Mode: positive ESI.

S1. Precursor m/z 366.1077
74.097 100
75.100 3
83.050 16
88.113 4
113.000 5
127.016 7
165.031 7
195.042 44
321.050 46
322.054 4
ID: Ranked ion formulas (unconfirmed): C19H16N3O5+ (75% of fragment height). Precursor loses C2H7N to 321.050. Small ions: 74.097 C4H12N+. It comes off at 43 s.

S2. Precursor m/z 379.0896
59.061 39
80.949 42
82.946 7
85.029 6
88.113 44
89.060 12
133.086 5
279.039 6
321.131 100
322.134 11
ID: Likely metal adduct ion. It comes off at 42 s.

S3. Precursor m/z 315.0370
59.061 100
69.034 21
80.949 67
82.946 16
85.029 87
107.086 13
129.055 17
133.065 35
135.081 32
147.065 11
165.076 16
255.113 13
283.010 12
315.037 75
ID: Best ion formula, uncertain: C7H18NaO8P2+. This scan alone may not settle the call. Much of the strong signal is not assigned to this ion. It comes off at 44 s.

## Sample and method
Species: Homo sapiens
Preparation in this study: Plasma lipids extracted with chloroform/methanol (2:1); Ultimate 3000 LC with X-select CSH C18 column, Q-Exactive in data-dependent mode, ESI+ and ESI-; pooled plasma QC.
Extract: chloroform/methanol (2:1)
Material: plasma
Title: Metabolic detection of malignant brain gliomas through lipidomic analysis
